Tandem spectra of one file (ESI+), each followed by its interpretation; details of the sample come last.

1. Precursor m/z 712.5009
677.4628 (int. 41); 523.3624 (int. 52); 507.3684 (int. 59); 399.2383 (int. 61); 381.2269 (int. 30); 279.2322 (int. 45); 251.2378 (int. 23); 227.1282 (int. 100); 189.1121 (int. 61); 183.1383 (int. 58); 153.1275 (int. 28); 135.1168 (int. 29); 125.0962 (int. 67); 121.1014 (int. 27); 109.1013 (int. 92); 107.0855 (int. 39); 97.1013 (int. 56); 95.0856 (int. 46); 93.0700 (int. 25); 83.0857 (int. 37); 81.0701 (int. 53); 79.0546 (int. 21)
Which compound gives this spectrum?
Tentative composition C39H70NO10+. Observed at 458 s.

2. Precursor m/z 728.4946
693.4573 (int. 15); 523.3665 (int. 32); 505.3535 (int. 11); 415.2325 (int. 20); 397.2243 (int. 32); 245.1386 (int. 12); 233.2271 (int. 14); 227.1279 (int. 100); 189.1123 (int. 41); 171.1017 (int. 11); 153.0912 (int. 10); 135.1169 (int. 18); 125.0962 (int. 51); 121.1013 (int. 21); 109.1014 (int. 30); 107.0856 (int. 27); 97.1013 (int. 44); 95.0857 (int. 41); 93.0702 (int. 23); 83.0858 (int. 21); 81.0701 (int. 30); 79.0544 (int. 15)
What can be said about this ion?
Tentative composition C39H70NO11+. Observed at 438 s.

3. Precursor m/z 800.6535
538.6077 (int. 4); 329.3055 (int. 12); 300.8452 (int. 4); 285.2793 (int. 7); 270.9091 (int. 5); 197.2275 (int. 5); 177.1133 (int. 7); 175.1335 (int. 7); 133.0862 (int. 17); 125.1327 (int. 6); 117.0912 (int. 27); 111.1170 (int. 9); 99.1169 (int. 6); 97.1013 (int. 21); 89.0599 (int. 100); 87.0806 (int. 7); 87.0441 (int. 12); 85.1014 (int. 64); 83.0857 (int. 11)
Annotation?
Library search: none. No formula scored well. Fragments with one fitting formula: 133.0862 C6H13O3+, 117.0912 C6H13O2+, 97.1013 C7H13+, 89.0599 C4H9O2+, 85.1014 C6H13+. Commonly read as 133.0862 (polyethylene glycol unit), 89.0599 (polyethylene glycol unit), though other structures fit. Observed at 505 s.

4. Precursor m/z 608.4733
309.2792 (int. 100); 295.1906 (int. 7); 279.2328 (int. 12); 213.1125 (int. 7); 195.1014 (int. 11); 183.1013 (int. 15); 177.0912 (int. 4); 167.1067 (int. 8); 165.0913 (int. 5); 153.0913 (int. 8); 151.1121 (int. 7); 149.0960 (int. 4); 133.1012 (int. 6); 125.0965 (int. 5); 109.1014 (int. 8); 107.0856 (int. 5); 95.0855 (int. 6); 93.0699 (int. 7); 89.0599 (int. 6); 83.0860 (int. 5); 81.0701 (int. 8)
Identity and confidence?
C32H66NO9+; most likely C32H62O9 as [M+NH4]+. No structure assigned. A better scan would help confirm this. Confidence 0.87. Observed at 460 s.
Possible structures for C32H62O9 [M+NH4]+ (probability): 17% CCCCCCCCC=CCCCCCCCC(=O)OCCOCCOCCOCCOCCOCCOCCO (in silico) | 83% something else

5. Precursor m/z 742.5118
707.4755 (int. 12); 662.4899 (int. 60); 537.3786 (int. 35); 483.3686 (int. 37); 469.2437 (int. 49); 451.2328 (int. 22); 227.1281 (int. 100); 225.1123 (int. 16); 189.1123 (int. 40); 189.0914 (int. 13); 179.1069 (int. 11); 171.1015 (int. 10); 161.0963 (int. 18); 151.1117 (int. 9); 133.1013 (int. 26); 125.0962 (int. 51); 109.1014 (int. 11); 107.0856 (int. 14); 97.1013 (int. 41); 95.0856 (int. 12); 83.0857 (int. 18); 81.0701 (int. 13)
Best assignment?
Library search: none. No formula scored well. Losses from the precursor: H2O + NH3 to 707.4755. Fragments with one fitting formula: 133.1013 C10H13+, 107.0856 C8H11+, 97.1013 C7H13+, 83.0857 C6H11+, 81.0701 C6H9+. Observed at 486 s.

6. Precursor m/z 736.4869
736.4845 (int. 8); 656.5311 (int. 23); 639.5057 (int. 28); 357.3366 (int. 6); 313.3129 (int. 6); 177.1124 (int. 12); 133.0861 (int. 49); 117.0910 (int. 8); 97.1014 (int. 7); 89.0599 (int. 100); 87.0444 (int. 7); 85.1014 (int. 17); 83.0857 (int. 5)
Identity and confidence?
[M+NH4]+ of C34H70O13S; a weak lead is CCCCCCCCCCCCCCCCOCCOCCOCCOCCOCCOCCOCCOCCOCCOS(=O)(=O)O or something close to it. Confidence 0.54. Observed at 486 s.
Possible structures for C34H70O13S [M+NH4]+ (probability): 54% CCCCCCCCCCCCCCCCOCCOCCOCCOCCOCCOCCOCCOCCOCCOS(=O)(=O)O | 46% something else

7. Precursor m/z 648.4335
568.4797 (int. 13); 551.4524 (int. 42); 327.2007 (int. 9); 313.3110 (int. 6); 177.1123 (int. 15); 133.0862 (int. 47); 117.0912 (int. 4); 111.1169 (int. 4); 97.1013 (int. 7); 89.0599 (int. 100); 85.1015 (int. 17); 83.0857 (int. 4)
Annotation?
C30H66NO11S+; most likely C30H62O11S as [M+NH4]+. No structure assigned. Confidence 0.78. Observed at 486 s.
Possible structures for C30H62O11S [M+NH4]+ (probability): 50% CCCCCCCCCCCCCCCCOCCOCCOCCOCCOCCOCCOCCOS(=O)(=O)O | 50% something else

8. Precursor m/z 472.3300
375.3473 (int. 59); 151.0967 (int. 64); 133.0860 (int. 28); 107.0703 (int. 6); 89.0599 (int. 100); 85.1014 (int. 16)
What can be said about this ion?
[M+NH4]+ of C22H46O7S; a weak lead is 2-[2-(2-hexadecoxyethoxy)ethoxy]ethyl hydrogen sulfate, CCCCCCCCCCCCCCCCOCCOCCOCCOS(=O)(=O)O or something close to it. Confidence 0.65. Observed at 463 s.
Possible structures for C22H46O7S [M+NH4]+ (probability): 65% 2-[2-(2-hexadecoxyethoxy)ethoxy]ethyl hydrogen sulfate, CCCCCCCCCCCCCCCCOCCOCCOCCOS(=O)(=O)O | 35% something else

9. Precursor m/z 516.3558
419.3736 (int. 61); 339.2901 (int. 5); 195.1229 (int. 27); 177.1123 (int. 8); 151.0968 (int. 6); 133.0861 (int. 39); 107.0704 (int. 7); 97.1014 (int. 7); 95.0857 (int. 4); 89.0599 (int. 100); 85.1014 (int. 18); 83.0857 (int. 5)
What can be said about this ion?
[M+NH4]+ of C24H50O8S; a weak lead is CCCCCCCCCCCCCCCCOCCOCCOCCOCCOS(=O)(=O)O or something close to it. Confidence 0.66. Observed at 471 s.
Possible structures for C24H50O8S [M+NH4]+ (probability): 66% CCCCCCCCCCCCCCCCOCCOCCOCCOCCOS(=O)(=O)O | 34% something else

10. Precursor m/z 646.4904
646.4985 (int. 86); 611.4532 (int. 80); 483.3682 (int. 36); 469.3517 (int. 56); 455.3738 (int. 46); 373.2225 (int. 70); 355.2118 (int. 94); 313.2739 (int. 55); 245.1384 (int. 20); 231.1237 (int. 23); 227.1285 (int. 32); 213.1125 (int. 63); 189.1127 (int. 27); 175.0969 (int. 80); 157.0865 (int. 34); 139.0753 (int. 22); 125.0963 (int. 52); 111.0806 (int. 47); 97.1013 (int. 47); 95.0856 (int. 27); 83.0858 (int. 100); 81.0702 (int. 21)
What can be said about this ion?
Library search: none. Candidate ion formulas, none certain: C35H68NO9+ (100% of fragment height). Losses from the precursor: H2O + NH3 to 611.4532. Fragments with one fitting formula: 157.0865 C8H13O3+, 111.0806 C7H11O+, 97.1013 C7H13+, 95.0856 C7H11+, 83.0858 C6H11+. Observed at 485 s.

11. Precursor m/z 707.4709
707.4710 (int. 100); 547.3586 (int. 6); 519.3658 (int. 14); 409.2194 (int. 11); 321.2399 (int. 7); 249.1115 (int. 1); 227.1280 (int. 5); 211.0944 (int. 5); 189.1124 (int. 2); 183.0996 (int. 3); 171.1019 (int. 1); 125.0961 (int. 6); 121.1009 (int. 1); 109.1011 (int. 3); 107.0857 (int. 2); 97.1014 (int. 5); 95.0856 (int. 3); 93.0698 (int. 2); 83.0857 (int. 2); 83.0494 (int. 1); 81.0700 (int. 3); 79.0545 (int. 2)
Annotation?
Tentative composition C35H72KO11+. Another ion of the same compound would help confirm this. Observed at 453 s.

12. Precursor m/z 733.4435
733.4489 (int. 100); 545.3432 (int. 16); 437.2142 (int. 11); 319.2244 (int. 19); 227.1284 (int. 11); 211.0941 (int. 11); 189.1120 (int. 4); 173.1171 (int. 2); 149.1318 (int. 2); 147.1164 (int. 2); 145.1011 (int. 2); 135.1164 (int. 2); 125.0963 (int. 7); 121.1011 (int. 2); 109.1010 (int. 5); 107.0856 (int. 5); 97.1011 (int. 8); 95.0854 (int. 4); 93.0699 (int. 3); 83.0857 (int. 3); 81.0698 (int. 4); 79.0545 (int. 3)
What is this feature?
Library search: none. No formula scored well. Fragments with one fitting formula: 109.1010 C8H13+, 107.0856 C8H11+, 97.1011 C7H13+, 95.0854 C7H11+, 81.0698 C6H9+. Observed at 438 s.

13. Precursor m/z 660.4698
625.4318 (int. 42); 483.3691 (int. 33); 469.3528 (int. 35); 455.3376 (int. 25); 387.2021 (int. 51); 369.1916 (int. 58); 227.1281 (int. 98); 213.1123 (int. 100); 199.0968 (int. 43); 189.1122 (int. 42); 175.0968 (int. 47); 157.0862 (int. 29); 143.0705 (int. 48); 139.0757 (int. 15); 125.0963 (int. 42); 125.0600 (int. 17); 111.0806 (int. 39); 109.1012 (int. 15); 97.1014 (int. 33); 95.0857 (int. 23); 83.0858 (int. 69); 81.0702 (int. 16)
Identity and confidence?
Tentative composition C35H66NO10+. Observed at 473 s.

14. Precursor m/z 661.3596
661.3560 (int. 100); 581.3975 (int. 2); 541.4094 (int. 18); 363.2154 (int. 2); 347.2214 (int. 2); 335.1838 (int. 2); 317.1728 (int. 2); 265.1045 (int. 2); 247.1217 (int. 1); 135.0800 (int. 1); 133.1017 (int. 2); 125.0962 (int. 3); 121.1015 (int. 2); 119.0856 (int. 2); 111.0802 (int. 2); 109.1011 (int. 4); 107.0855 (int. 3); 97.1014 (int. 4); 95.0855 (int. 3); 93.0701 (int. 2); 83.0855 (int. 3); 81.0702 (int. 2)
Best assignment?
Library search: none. No formula scored well. Fragments with one fitting formula: 109.1011 C8H13+, 107.0855 C8H11+, 97.1014 C7H13+, 95.0855 C7H11+, 83.0855 C6H11+. Observed at 447 s.

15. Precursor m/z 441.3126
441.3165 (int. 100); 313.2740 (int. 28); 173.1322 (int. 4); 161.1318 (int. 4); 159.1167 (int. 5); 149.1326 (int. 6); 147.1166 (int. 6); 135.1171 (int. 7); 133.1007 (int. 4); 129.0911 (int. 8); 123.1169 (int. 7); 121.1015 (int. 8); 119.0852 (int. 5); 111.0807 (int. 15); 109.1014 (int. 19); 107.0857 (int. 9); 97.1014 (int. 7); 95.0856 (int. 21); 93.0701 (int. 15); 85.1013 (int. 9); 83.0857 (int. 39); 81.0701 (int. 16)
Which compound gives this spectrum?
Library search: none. Candidate ion formulas, none certain: C25H46O4P+ (97% of fragment height); C27H41N2O3+ (97% of fragment height). Fragments with one fitting formula: 111.0807 C7H11O+, 109.1014 C8H13+, 95.0856 C7H11+, 83.0857 C6H11+, 81.0701 C6H9+. Observed at 459 s.

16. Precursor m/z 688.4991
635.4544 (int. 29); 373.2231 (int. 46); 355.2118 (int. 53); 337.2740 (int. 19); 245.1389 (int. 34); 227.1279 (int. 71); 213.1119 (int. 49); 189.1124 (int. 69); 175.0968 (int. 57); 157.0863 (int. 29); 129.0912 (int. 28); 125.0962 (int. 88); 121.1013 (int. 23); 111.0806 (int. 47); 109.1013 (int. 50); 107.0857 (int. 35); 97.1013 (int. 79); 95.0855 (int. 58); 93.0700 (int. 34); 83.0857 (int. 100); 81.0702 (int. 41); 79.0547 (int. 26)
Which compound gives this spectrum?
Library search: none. Candidate ion formulas, none certain: C37H70NO10+ (100% of fragment height). Top candidate: [M+NH4]+ of C37H66O10. Fragments with one fitting formula: 111.0806 C7H11O+, 109.1013 C8H13+, 97.1013 C7H13+, 95.0855 C7H11+, 83.0857 C6H11+. Observed at 445 s.

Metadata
Source given for the study: Homo sapiens
Mass spectrometer: Q Exactive
Setting: house
Material: surface swab
Extract: ethanol
Data set: Homechem LCMS data
